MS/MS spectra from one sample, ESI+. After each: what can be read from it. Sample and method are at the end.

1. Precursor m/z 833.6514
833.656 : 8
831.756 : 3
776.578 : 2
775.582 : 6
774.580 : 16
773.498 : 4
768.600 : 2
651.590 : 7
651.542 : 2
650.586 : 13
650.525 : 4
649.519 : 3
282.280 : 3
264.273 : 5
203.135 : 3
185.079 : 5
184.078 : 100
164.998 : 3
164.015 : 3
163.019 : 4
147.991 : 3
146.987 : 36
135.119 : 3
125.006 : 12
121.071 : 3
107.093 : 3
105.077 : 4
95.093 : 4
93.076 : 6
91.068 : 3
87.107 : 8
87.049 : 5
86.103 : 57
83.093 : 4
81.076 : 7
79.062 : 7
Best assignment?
Fragments: 774.580 C44H82NNaO6P+, 184.078 C12H10NO+. Best ion formula, uncertain: C47H91N2NaO6P+. Retention 7.5 min.

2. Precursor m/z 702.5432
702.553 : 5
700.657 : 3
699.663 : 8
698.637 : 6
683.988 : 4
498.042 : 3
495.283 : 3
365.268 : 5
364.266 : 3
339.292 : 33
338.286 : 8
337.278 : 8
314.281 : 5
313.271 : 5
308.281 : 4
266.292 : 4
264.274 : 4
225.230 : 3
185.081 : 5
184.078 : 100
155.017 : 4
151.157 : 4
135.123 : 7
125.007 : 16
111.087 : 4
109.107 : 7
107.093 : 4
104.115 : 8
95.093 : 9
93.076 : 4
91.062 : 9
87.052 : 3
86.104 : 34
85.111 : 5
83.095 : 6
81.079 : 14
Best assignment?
Best ion formula, uncertain: C39H77NO7P+. Retention 8.0 min.

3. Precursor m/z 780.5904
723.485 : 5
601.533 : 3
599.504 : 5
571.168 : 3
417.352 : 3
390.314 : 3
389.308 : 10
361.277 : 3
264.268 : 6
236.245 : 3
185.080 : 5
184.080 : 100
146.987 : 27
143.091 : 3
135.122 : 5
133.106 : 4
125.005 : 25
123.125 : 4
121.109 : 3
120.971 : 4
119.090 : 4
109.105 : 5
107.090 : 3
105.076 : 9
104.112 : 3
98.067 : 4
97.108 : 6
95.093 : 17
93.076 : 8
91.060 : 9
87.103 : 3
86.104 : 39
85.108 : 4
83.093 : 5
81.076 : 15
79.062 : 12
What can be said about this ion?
Fragments: 599.504 C39H67O4+, 389.308 C25H41O3+, 264.268 C18H34N+. Composition C45H83NO7P+; not identified further. Some main peaks are unassigned, so the spectrum may be mixed. Retention 8.1 min.

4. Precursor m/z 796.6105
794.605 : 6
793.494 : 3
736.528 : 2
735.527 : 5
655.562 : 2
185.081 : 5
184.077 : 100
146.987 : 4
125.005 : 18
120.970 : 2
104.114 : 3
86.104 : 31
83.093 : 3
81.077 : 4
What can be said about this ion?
Tentatively the lipid PC O-38:5 (C46H84NO7P, [M+H]+). What was isolated is the M+2 isotope of that ion. Retention 8.1 min.

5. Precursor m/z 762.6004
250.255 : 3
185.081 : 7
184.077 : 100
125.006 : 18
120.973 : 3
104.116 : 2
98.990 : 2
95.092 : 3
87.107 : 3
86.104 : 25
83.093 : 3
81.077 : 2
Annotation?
Likely the lipid PC 34:0 (C42H84NO8P, [M+H]+). Retention 8.2 min.

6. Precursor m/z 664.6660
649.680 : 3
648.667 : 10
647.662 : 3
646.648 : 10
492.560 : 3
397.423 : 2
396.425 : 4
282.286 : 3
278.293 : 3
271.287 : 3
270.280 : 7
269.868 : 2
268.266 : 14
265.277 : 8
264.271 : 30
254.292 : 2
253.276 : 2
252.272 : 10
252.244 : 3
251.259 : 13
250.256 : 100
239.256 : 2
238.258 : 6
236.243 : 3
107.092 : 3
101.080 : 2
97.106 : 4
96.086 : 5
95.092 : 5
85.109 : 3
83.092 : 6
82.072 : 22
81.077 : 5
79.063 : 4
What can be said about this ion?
Formula candidates: C43H86NO3+ (score 0.29, explains 57%). Retention 8.3 min.

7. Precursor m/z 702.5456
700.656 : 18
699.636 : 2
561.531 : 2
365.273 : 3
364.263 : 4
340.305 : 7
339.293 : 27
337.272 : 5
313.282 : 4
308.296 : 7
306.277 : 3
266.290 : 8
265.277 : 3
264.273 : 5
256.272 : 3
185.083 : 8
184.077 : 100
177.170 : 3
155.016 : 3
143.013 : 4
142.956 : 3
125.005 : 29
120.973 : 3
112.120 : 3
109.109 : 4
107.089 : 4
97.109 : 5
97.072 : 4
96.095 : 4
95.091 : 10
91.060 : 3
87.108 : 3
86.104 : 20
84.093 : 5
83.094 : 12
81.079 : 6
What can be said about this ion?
C39H77NO7P+; most likely C39H76NO7P as [M+H]+. No structure assigned. Class: Glycerophospholipids. Retention 8.7 min.

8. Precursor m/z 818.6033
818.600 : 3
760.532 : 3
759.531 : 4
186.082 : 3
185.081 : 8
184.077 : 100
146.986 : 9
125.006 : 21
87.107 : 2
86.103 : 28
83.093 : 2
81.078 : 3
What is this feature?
Fragment formulas: 184.077 C12H10NO+, 146.986 C4H4O4P+. C48H85NO7P+; most likely C48H84NO7P as [M+H]+. No structure assigned. Class: Glycerophospholipids. Retention 8.9 min.

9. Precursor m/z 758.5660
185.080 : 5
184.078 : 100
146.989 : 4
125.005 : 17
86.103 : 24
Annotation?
Likely the lipid PC 34:2 (C42H80NO8P, [M+H]+). Retention 8.9 min.

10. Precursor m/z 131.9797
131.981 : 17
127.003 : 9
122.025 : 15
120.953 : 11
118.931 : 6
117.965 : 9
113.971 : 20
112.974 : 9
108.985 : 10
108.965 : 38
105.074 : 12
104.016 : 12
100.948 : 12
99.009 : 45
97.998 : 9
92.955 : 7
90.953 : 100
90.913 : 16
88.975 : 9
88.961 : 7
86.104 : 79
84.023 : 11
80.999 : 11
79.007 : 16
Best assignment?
Mass differences fit H2O to 113.971. Retention 9.7 min.

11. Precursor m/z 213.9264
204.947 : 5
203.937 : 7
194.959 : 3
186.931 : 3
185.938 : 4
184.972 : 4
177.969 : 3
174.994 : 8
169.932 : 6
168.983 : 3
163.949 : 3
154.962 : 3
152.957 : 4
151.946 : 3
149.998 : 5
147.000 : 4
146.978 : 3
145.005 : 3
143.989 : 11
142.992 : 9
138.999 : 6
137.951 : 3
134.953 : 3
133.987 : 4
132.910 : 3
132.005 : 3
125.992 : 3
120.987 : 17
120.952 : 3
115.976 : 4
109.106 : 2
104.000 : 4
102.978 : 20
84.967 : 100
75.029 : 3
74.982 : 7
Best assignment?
Likely inorganic or metal-containing ion. A better scan would help confirm this. Retention 10.5 min.

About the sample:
Sample origin: Mus musculus
Instrument: impact
Material: ear tissue, lesion site or matched center
Treatment: Leishmania major infection
Time: 8 weeks post-infection
Extract: organic (dichloromethane:methanol 3:1)
Title: Leishmania major ear infection Apr 2017
Tags: cutaneous leishmaniasis, ear
